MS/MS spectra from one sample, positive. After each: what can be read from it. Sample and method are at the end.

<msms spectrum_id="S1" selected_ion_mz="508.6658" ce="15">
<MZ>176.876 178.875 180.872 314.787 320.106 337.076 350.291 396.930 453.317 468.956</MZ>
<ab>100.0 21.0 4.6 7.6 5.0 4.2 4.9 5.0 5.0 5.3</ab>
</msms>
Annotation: Likely inorganic or metal-containing ion. Observed at 9.0 min.

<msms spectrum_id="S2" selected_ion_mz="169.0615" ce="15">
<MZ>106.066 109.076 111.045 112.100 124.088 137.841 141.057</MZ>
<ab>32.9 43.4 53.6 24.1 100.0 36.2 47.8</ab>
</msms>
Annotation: Fragments with one fitting formula: 111.045 C6H7O2+, 109.076 C6H9N2+, 106.066 C7H8N+. No confident formula. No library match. The spectrum may be mixed. Observed at 9.4 min.

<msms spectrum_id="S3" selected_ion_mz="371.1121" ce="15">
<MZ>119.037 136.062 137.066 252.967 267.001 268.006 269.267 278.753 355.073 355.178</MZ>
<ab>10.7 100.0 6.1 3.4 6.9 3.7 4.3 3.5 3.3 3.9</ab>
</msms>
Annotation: Best ion formula, uncertain: C13H19N6O5S+. Observed at 9.8 min.
Assigned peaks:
119.037 C7H5NO+•
136.062 C5H6N5+

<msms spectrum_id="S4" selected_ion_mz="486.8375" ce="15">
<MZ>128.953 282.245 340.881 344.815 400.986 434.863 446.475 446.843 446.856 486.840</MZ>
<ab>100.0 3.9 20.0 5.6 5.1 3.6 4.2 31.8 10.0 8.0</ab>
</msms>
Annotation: Likely inorganic or metal-containing ion. Observed at 10.8 min.

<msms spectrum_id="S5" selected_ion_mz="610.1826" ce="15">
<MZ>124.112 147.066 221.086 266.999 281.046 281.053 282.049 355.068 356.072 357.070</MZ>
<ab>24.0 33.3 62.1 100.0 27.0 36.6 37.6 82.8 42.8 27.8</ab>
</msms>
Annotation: Fragments with one fitting formula: 124.112 C8H14N+. No confident formula. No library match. Observed at 11.7 min.

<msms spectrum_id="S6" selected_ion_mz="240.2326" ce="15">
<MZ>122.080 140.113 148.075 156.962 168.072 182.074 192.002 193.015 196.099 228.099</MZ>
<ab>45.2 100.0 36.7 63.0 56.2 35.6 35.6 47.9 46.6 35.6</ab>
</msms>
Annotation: No confident formula. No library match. The spectrum may be mixed. Observed at 13.3 min.

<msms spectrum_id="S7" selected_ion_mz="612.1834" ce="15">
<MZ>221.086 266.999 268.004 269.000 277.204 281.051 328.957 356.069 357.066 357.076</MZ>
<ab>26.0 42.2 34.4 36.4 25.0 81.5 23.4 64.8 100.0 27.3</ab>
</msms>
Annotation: Likely siloxane background ion. This scan alone may not settle the call. Observed at 15.3 min.

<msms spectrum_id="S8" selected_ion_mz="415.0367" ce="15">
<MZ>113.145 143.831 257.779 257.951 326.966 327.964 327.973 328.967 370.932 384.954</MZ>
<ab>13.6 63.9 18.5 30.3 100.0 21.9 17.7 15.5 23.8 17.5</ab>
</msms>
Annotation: Likely inorganic or metal-containing ion. This scan alone may not settle the call. Observed at 15.7 min.

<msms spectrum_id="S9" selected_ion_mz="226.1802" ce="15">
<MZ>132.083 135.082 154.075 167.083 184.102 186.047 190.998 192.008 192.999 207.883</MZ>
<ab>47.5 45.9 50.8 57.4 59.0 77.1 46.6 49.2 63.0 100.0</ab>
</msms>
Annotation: No confident formula. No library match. Observed at 23.2 min.

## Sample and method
MS platform: Waters SYNAPT G2-S
